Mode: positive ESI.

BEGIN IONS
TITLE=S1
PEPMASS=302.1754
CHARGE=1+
302.1751 100 C18H24NO3+ precursor
295.7428 3
284.0913 4
258.1487 8 C16H20NO2+ (C2H4O lost)
256.1345 3 C16H18NO2+ (C2H6O lost)
203.1433 5 C14H19O+ (C4H5NO2 lost)
182.0968 3 C13H12N+
181.1054 4
180.1022 39 C10H14NO2+
154.1231 5 C9H16NO+
124.0759 8 C7H10NO+
119.0856 5 C9H11+
115.0756 4 C6H11O2+
95.0857 4 C7H11+
END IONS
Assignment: C18H24NO3+; most likely C18H23NO3 as [M+H]+. No structure assigned. Confidence 0.77. Elutes at 2.9 min.

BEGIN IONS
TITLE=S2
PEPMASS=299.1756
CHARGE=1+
299.1753 100 C18H23N2O2+ precursor
283.1752 8
200.1270 7
199.1237 48 C13H15N2+
198.0227 13
134.0607 7 C8H8NO+
133.0864 7
116.0708 7 C5H10NO2+
109.1015 7 C8H13+
101.0599 53 C5H9O2+
89.0599 18
87.0442 9 C4H7O2+
83.0493 11 C5H7O+
55.0548 28 C4H7+
END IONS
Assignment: Tentative composition C18H23N2O2+. Another ion of the same compound would help confirm this. Confidence 0.64. Elutes at 2.9 min.

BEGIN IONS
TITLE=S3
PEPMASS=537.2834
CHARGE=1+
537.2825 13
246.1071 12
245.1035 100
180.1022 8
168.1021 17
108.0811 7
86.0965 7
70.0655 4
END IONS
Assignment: By mass alone: 108.0811 C7H10N+, 86.0965 C5H12N+. No formula scored well. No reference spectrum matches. Elutes at 3.0 min.

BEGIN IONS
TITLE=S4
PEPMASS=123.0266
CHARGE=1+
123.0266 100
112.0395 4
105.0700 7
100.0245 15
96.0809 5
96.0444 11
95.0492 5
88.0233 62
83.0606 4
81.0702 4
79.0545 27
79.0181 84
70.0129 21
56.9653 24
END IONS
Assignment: No formula scored well. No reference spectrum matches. Elutes at 3.0 min.

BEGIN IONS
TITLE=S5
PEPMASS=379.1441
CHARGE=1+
379.1443 11 C17H23N4O4S+ precursor
224.1397 4 C11H18N3O2+
189.1027 19 C11H13N2O+
157.0154 6
156.0116 100 C6H6NO2S+
108.0445 21 C6H6NO+
92.0495 10 C6H6N+
END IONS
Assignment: Tentative composition C17H23N4O4S+. Class: Benzene and substituted derivatives. Confidence 0.61. Elutes at 3.1 min.
Candidates for C17H22N4O4S [M+H]+, with the chance of each: Cc1cc(NS(=O)(=O)c2ccc(NC(=O)NC3CCCCC3)cc2)no1 (0.34); something else (0.66)

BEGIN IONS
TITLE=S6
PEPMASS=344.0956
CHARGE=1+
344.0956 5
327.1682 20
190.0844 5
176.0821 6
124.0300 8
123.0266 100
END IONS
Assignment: Formula candidates: C18H18NO4S+ (score 0.30, explains 52%). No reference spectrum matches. Elutes at 3.1 min.

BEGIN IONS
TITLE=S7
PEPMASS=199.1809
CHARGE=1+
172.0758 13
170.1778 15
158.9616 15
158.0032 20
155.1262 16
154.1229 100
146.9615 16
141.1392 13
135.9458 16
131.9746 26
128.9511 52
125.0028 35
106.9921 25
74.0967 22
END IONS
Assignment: Tentative composition C11H23N2O+. This spectrum alone may not be enough to confirm it. Some main peaks are unassigned, so the spectrum may be mixed. Elutes at 3.2 min.

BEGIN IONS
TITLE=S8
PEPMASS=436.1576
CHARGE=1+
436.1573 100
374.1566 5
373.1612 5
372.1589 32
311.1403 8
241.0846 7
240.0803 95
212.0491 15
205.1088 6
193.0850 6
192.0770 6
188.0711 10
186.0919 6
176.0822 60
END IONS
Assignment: Formula candidates: C17H30N3O6S2+ (score 0.31, explains 93%). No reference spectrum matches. Elutes at 3.2 min.

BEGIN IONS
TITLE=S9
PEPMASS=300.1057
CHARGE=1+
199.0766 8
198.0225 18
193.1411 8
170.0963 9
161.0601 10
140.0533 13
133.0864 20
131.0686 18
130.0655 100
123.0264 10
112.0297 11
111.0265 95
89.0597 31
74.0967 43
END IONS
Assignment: By mass alone: 170.0963 C12H12N+, 133.0864 C6H13O3+, 130.0655 C9H8N+, 89.0597 C4H9O2+, 74.0967 C4H12N+. Often a marker: 133.0864 (polyethylene glycol unit), 130.0655 (indole methylene), 89.0597 (polyethylene glycol unit); isomers are possible. No formula scored well. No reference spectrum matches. Elutes at 3.3 min.

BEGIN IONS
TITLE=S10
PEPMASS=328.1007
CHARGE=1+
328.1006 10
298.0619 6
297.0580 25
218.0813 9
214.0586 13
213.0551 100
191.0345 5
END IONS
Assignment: Precursor loses CH5N to 297.0580. Formula candidates: C18H18NO3S+ (score 0.72, explains 66%). Top candidate: [M+H]+ of C18H17NO3S. If C18H18NO3S+: fragment formulas: 297.0580 C17H13O3S+, 218.0813 C12H12NO3+, 213.0551 C13H9O3+. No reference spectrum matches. Elutes at 3.3 min.

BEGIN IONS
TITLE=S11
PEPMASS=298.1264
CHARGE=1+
298.1262 100 C18H20NOS+ precursor
267.0842 15 C17H15OS+ (CH5N lost)
239.0915 5
239.0526 7 C15H11OS+ (C3H9N lost)
184.0841 5
183.0809 33 C13H11O+
165.0702 4 C13H9+
158.0683 4
157.0649 31 C11H9O+
154.0688 15 C8H12NS+
97.0107 9 C5H5S+
89.0598 4
87.0443 6
74.0967 4 C4H12N+
END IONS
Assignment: Tentatively Duloxetine, CNCCC(Oc1cccc2ccccc12)c1cccs1 (C18H19NOS, [M+H]+). Class: Naphthalenes. Confidence 0.58. Elutes at 3.3 min.
Candidates for C18H19NOS [M+H]+, with the chance of each: Duloxetine, CNCCC(Oc1cccc2ccccc12)c1cccs1 (0.58); 1-[3-(methylamino)-1-thiophen-2-ylpropyl]naphthalen-2-ol, CNCCC(c1cccs1)c1c(O)ccc2ccccc12 (0.07); 4-[3-(methylamino)-1-thiophen-2-ylpropyl]naphthalen-1-ol, CNCCC(c1cccs1)c1ccc(O)c2ccccc12 (0.05); 2-[3-(methylamino)-1-thiophen-2-ylpropyl]naphthalen-1-ol, CNCCC(c1cccs1)c1ccc2ccccc2c1O (0.05); something else (0.25)

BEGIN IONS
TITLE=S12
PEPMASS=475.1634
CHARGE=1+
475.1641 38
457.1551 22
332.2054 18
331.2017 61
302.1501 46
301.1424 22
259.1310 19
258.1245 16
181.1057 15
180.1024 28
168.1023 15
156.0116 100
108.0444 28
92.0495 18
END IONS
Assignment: By mass alone: 168.1023 C9H14NO2+, 108.0444 C6H6NO+, 92.0495 C6H6N+. No formula scored well. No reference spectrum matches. Elutes at 3.4 min.

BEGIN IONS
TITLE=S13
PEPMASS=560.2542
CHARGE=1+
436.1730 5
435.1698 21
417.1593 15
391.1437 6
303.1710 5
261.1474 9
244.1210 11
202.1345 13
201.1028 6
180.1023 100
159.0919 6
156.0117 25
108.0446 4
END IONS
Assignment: By mass alone: 159.0919 C10H11N2+. Formula candidates: C27H38N5O6S+ (score 0.08, explains 93%). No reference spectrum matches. Elutes at 3.4 min.

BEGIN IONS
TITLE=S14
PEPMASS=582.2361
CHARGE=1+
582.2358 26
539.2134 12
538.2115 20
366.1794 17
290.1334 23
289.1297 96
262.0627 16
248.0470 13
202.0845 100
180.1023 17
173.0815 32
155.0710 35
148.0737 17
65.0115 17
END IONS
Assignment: By mass alone: 173.0815 C8H13O4+, 155.0710 C8H11O3+. No formula scored well. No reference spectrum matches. Elutes at 3.4 min.

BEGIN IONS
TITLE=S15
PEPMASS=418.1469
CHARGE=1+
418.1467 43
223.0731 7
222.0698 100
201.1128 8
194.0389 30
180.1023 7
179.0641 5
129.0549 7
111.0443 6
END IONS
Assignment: By mass alone: 129.0549 C6H9O3+, 111.0443 C6H7O2+. No formula scored well. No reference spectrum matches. Elutes at 3.5 min.

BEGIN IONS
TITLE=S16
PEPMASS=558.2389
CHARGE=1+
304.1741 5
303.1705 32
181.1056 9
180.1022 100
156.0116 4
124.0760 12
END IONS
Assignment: By mass alone: 124.0760 C7H10NO+. No formula scored well. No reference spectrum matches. Elutes at 3.5 min.

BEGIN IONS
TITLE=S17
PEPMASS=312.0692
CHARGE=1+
203.0538 12
202.0505 100 C11H8NO3+
174.0554 14 C10H8NO2+
124.0300 6
123.0266 68 C7H7S+
END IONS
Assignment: C17H14NO3S+; most likely C17H13NO3S as [M+H]+. No structure assigned. Confidence 0.86. Elutes at 3.6 min.

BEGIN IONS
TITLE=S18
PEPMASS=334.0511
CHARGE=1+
321.1009 11
225.0358 11
224.0321 100 C11H7NNaO3+
210.1129 23
203.0714 7 C12H11O3+
191.8609 7
166.0686 12
123.0807 10
113.0600 10
105.0700 7 C8H9+
97.0649 6
95.0857 7
90.9768 10
81.0339 10 C5H5O+
END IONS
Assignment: C17H13NNaO3S+; most likely C17H13NO3S as [M+Na]+. No structure assigned. Another ion of the same compound would help confirm this. Confidence 0.80. Elutes at 3.6 min.

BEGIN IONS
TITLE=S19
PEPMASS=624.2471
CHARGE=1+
328.1711 6
327.1679 32
320.0676 18
303.0419 6
203.0876 14
202.0845 100
184.0739 4 C4H11FN3O4+
180.1026 12
148.0736 22
91.8899 5
END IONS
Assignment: Tentative composition C29H37F3N5O5S+. Confidence 0.77. Elutes at 3.6 min.

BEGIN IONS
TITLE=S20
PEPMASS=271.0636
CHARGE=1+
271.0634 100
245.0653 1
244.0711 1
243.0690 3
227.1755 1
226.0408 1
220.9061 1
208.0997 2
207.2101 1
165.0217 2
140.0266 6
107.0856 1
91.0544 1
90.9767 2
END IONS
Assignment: Precursor loses CO to 243.0690. Formula candidates: C15H12ClN2O+ (score 0.93, explains 50%). Top candidate: [M+H]+ of C15H11ClN2O. If C15H12ClN2O+: main product ions: 243.0690 C14H12ClN2+, 165.0217 C8H6ClN2+, 140.0266 C7H7ClN+, 91.0544 C7H7+. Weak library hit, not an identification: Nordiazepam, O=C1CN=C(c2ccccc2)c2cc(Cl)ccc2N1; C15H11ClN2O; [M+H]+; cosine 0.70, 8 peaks. Elutes at 3.8 min.

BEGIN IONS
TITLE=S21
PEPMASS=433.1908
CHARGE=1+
433.1905 14 C21H29N4O4S+ precursor
414.3374 9
363.0868 5
243.1496 29 C15H19N2O+
157.0152 7
156.0116 100 C6H6NO2S+
108.0446 21 C6H6NO+
92.0496 9 C6H6N+
91.8898 8
91.8873 5
90.9769 4
68.0499 4 C4H6N+
END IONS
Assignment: C21H29N4O4S+; most likely C21H28N4O4S as [M+H]+. No structure assigned. Confidence 0.77. Elutes at 3.9 min.

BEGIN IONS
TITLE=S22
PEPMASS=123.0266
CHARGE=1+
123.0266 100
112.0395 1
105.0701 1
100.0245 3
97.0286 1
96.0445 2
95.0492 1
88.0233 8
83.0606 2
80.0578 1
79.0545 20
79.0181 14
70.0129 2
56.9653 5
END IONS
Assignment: No formula scored well. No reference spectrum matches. Elutes at 4.0 min.

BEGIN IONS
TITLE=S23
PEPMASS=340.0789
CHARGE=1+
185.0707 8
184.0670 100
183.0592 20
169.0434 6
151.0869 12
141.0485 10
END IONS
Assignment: Formula candidates: C14H18N3O3S2+ (score 0.88, explains 85%). Top candidate: [M+H]+ of C14H17N3O3S2. If C14H18N3O3S2+: assigned ions: 183.0592 C8H11N2OS+, 169.0434 C7H9N2OS+, 151.0869 C8H11N2O+, 141.0485 C6H9N2S+. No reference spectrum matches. Elutes at 4.1 min.

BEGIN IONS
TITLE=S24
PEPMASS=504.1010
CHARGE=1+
255.1858 4
157.0150 6
156.0116 100 C6H6NO2S+
140.0168 4 C6H6NOS+
110.0603 6 C6H8NO+
108.0446 46 C6H6NO+
92.0495 21 C6H6N+
END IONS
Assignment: C21H22N5O6S2+; most likely C21H21N5O6S2 as [M+H]+. No structure assigned. Class: Benzene and substituted derivatives. Confidence 0.83. Elutes at 4.2 min.

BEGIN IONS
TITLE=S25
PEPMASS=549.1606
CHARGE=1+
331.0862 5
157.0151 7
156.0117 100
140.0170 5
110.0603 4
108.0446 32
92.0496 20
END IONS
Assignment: By mass alone: 108.0446 C6H6NO+, 92.0496 C6H6N+. No formula scored well. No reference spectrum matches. Elutes at 4.2 min.

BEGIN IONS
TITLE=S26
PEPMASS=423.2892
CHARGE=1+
423.2895 4 C20H43N2O5S+ precursor
241.2360 17
240.2325 100 C15H30NO+
180.1024 5 C10H14NO2+
168.1023 8 C9H14NO2+
131.0688 4
130.0656 18 C9H8N+
END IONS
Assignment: [M+H]+ of C20H42N2O5S; probably CCCCCCCCCCCC(=O)NCCC[N+](C)(C)CC(O)CS(=O)(=O)[O-] or a near isomer. Class: Fatty Acyls. Confidence 0.75. Elutes at 4.2 min.
Candidates for C20H42N2O5S [M+H]+, with the chance of each: CCCCCCCCCCCC(=O)NCCC[N+](C)(C)CC(O)CS(=O)(=O)[O-] (0.75); something else (0.25)

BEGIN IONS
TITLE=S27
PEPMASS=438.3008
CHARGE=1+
438.3006 100 C28H40NO3+ precursor
355.2099 2
354.2066 15 C22H28NO3+ (C6H12 lost)
315.1706 12
312.1593 2 C19H22NO3+
310.2177 2 C21H28NO+
310.1799 3 C20H24NO2+
300.1596 6 C18H22NO3+
287.1754 7
286.1436 3 C17H20NO3+
239.1492 2
194.0820 2 C10H12NO3+
136.1124 4 C9H14N+
91.8890 2
END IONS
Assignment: Tentative composition C28H40NO3+. Confidence 0.69. Elutes at 4.4 min.
Candidates for C28H39NO3 [M+H]+, with the chance of each: CCCCCCCCc1ccc(N=Cc2ccc(C(=O)OCCC(C)CC)cc2O)cc1 (0.11); something else (0.89)

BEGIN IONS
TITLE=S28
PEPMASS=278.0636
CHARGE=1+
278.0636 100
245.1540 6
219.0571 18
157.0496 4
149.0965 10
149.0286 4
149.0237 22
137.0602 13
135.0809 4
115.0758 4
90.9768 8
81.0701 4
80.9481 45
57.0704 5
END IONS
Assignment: By mass alone: 157.0496 C7H9O4+, 137.0602 C8H9O2+, 115.0758 C6H11O2+, 81.0701 C6H9+, 57.0704 C4H9+. No formula scored well. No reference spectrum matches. Elutes at 4.4 min.

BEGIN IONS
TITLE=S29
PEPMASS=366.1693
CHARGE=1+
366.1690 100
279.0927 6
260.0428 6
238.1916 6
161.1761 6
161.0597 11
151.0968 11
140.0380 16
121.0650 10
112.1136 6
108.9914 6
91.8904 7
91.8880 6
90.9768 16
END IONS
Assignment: Tentative composition C22H24NO4+. This scan alone may not settle the call. Elutes at 4.6 min.

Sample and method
Sample origin: Homo sapiens
Instrument: Q Exactive
Preparation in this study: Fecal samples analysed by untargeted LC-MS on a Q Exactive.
Material: feces
Clinical group: inflammatory bowel disease
Data set: IBD Stool Samples Metabolomics
Tags: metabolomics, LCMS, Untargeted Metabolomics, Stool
